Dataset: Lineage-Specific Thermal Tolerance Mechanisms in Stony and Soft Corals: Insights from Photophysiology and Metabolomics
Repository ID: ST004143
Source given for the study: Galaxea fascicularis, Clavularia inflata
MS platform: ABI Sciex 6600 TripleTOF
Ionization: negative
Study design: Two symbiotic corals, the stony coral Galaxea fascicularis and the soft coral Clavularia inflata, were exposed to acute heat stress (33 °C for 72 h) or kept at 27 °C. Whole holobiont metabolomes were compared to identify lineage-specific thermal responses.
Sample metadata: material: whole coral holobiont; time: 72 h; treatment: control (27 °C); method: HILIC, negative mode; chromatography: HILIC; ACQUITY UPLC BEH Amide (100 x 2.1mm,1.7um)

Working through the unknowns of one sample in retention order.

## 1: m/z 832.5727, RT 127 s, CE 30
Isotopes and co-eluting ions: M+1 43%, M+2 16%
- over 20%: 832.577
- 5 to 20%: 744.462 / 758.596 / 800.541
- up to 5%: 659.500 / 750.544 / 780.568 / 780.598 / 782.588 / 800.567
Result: Neutral losses: CH4O to 800.541. No confident formula. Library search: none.

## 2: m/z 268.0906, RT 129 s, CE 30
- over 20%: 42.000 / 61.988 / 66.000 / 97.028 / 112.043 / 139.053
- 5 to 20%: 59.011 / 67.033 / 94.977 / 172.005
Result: Ion formula C11H14N3O5-; adduct and structure open. Likely class: Carboxylic acids and derivatives. A better scan would help confirm this. Estimated probability 0.93.
Assigned peaks: 42.000 CNO-; 66.000 C3NO-

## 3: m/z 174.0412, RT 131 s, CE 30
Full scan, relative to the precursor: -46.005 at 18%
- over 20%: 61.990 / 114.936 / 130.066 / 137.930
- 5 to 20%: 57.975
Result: Tentative composition C6H8NO5-. A better scan would help confirm this. Some main peaks are unassigned, so the spectrum may be mixed.

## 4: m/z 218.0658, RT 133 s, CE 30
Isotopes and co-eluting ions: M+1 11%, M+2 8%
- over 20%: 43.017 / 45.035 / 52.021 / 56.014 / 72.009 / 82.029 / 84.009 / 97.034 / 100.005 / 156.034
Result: Likely formula C8H13NO6 ([M-H]-, ion C8H12NO6-). Likely class: Carboxylic acids and derivatives. Estimated probability 0.87.
Assigned peaks: 45.035 C2H5O- loss of C6H7NO5; 56.014 C2H2NO- loss of C6H10O5; 72.009 C2H2NO2- loss of C6H10O4; 82.029 C4H4NO- loss of C4H8O5; 84.009 C3H2NO2- loss of C5H10O4; 100.005 C3H2NO3- loss of C5H10O3
Structure candidates for C8H13NO6 [M-H]-, most likely first: CCOC(=O)C(=O)NC(C(=O)O)C(C)O (in silico) 19%; something else 81%

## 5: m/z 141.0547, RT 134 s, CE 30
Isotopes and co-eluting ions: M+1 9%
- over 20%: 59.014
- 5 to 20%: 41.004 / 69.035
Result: Likely formula C7H10O3 ([M-H]-, ion C7H9O3-). Estimated probability 0.87.
Assigned peaks: 41.004 C2HO- loss of C5H8O2; 59.014 C2H3O2- loss of C5H6O; 69.035 C4H5O- loss of C3H4O2

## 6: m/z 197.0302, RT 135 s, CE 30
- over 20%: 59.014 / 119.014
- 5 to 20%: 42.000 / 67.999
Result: Tentative composition C6H5N4O4-. A better scan would help confirm this. Estimated probability 0.68. The spectrum may be mixed.
Assigned peaks: 59.014 C2H3O2- loss of C4H2N4O2
Structure candidates for C6H6N4O4 [M-H]-, most likely first: 1-methoxy-7,9-dihydro-3H-purine-2,6,8-trione, COn1c(=O)[nH]c2[nH]c(=O)[nH]c2c1=O 12%; 1-(hydroxymethyl)-7,9-dihydro-3H-purine-2,6,8-trione, O=c1[nH]c2[nH]c(=O)n(CO)c(=O)c2[nH]1 3%; something else 85%

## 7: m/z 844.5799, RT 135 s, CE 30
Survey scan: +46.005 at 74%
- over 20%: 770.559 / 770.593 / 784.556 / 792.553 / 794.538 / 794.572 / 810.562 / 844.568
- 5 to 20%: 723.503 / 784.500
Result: Tentative composition C49H83NO8P-. Another ion of the same compound would help confirm this. Estimated probability 0.73.
Assigned peaks: 723.503 C41H72O8P- loss of C8H11N; 784.556 C47H79NO6P- loss of C2H4O2; 792.553 C45H79NO8P- loss of C4H4; 794.572 C45H81NO8P- loss of C4H2

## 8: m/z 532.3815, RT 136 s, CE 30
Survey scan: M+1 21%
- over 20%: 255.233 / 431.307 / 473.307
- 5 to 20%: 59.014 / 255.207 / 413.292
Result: Neutral losses: C3H9N to 473.307. Small ions: 59.014 C2H3O2-. Ranked ion formulas (unconfirmed): C28H54NO8- (score 0.28, explains 92%). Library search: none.
